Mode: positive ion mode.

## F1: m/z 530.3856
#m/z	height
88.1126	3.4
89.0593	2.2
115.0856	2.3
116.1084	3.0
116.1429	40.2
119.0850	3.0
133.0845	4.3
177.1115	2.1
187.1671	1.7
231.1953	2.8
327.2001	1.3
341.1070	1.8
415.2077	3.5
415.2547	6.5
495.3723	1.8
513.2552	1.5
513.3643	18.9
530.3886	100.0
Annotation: Low-mass fragments fit 119.0850 C9H11+, 116.1429 C7H18N+, 89.0593 C4H9O2+, 88.1126 C5H14N+. Formula: undetermined. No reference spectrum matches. Eluted at 36 s.

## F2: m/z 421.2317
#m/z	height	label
301.1822	1.6
301.2149	1.8
314.0097	6.6
334.2096	1.7
334.2354	1.7
338.9732	2.4
361.1771	49.6	C15H31NaO6P+ loss of C3H8O
403.3216	3.5
404.2393	7.3
421.2333	100.0	C18H39NaO7P+ precursor
Annotation: Likely Tri(butoxyethyl)phosphate, CCCCOCCOP(=O)(OCCOCCCC)OCCOCCCC (C18H39O7P, [M+Na]+). This ion alone may not settle the call. Confidence 0.80. Eluted at 89 s.

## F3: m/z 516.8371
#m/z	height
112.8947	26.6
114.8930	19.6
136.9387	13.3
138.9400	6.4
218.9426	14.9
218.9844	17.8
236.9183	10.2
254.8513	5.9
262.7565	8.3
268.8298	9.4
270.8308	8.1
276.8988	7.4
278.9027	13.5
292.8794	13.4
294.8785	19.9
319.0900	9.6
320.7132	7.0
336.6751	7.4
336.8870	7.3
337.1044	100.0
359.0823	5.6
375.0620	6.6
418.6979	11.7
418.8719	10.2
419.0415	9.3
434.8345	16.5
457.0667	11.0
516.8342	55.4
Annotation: Likely inorganic or metal-containing ion. Confidence 0.65. Eluted at 23 s.

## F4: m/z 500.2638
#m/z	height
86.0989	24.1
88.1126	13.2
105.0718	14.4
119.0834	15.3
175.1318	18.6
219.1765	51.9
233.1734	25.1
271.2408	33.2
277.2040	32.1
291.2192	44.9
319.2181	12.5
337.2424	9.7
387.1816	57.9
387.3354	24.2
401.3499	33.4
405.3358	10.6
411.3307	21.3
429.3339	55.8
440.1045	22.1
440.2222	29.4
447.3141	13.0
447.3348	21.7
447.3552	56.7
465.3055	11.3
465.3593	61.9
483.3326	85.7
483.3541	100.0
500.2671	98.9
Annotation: Low-mass fragments fit 88.1126 C5H14N+. Formula: undetermined. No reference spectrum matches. Eluted at 31 s.

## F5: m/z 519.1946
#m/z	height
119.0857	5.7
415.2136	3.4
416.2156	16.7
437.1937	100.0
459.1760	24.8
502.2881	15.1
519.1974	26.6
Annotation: Mass differences fit C2H4O2 to 459.1760. Low-mass fragments fit 119.0857 C9H11+. Formula: undetermined. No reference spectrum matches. Eluted at 51 s.

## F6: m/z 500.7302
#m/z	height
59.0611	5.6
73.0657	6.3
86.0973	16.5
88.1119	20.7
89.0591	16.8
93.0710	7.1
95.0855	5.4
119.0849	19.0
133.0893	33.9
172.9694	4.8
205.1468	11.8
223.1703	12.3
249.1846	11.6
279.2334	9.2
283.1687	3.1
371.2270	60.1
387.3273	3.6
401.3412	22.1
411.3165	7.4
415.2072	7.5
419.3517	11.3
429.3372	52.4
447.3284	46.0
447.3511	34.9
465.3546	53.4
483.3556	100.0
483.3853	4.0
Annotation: Low-mass fragments fit 119.0849 C9H11+, 95.0855 C7H11+, 89.0591 C4H9O2+, 88.1119 C5H14N+, 86.0973 C5H12N+, 73.0657 C4H9O+, 59.0611 C2H7N2+. Possible markers: 89.0591 (polyethylene glycol unit), 86.0973 (leucine or isoleucine immonium). Formula: undetermined. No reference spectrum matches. Eluted at 41 s.

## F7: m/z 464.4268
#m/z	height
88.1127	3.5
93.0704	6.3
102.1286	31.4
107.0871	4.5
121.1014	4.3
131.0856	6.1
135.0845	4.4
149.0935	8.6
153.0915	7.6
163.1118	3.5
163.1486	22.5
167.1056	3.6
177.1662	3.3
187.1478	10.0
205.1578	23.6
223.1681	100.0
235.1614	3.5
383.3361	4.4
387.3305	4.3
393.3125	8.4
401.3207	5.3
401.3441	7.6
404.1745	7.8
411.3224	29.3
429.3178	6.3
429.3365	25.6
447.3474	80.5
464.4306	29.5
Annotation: Low-mass fragments fit 163.1486 C12H19+, 131.0856 C10H11+, 102.1286 C6H16N+, 93.0704 C7H9+. Formula: undetermined. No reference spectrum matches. Eluted at 106 s.

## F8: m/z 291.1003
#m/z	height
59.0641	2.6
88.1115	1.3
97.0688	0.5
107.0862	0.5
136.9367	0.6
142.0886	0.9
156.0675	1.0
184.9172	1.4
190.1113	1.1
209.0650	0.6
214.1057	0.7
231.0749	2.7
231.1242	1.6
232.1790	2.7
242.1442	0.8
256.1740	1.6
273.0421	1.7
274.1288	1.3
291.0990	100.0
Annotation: Low-mass fragments fit 107.0862 C8H11+, 88.1115 C5H14N+. Formula: undetermined. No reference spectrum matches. Eluted at 27 s.

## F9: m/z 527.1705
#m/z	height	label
89.0603	17.2	C4H9O2+
133.0856	36.3	C6H13O3+
134.0891	10.7
177.1122	16.0	C8H17O4+
178.1160	6.3
221.1397	4.7
239.1473	3.2
283.1753	3.5
327.2016	100.0
328.2053	95.3	C21H28O3+•
454.1235	12.1	C23H29KO3P2+•
471.1080	5.8	C19H30KO7P2+ loss of C4H8
510.1885	37.7
510.4086	33.8
527.1722	38.7	C23H38KO7P2+ precursor
Annotation: Tentative composition C23H38KO7P2+. This ion alone may not settle the call. Confidence 0.63. Eluted at 122 s.

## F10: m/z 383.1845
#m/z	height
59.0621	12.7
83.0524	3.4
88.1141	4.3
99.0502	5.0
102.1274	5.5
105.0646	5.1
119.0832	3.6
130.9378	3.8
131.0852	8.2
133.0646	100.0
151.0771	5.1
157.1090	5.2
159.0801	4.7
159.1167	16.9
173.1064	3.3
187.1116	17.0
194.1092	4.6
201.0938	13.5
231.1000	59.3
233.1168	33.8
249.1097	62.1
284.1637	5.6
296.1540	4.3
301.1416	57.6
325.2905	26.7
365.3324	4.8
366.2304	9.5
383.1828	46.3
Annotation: Low-mass fragments fit 159.1167 C12H15+, 131.0852 C10H11+, 102.1274 C6H16N+. Formula: undetermined. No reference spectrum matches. Eluted at 72 s.

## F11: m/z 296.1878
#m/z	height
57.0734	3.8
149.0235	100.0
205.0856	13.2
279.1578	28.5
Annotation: Ranked ion formulas (unconfirmed): C13H30NO4S+ (score 0.61, explains 48%). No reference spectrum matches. Eluted at 71 s.

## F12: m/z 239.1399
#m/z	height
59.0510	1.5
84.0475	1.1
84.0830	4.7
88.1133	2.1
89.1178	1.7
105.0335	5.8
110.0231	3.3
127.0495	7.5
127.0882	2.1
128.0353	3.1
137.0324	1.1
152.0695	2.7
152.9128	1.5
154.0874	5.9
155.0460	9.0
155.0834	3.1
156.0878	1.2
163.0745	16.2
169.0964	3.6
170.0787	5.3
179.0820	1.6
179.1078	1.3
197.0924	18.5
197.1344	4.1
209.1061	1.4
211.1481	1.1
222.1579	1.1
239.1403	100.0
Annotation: Mass differences fit C3H6 to 197.0924. Low-mass fragments fit 154.0874 C8H12NO2+, 128.0353 C5H6NO3+, 127.0495 C5H7N2O2+, 110.0231 C5H4NO2+. Ranked ion formulas (unconfirmed): C12H19N2O3+ (score 0.14, explains 61%). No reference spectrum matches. Eluted at 9 s.

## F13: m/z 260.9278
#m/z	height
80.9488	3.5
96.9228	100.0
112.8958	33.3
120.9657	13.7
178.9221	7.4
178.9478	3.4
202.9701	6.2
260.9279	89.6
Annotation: Likely inorganic or metal-containing ion. Confidence 0.80. Eluted at 22 s.

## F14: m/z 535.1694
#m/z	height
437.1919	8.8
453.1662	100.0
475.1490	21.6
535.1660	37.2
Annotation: Mass differences fit C2H4O2 to 475.1490. Ranked ion formulas (unconfirmed): C24H33NaO10P+ (score 0.12, explains 85%). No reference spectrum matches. Eluted at 49 s.

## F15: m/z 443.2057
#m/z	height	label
119.0855	82.2	C9H11+
133.0672	6.1
291.1292	5.2
309.1444	4.0
328.2106	4.1
390.3136	8.9
408.2437	4.6
408.2619	6.1
425.2235	6.2
425.3021	6.2
426.3092	18.7
426.3287	23.0
443.2075	100.0	C25H31O7+ precursor
Annotation: Tentative composition C25H31O7+. This ion alone may not settle the call. Confidence 0.50. Eluted at 41 s.

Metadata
Sample origin: Homo sapiens
Material: plasma
Treatment: rest
Method: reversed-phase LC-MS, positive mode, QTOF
Clinical group: healthy control
Study: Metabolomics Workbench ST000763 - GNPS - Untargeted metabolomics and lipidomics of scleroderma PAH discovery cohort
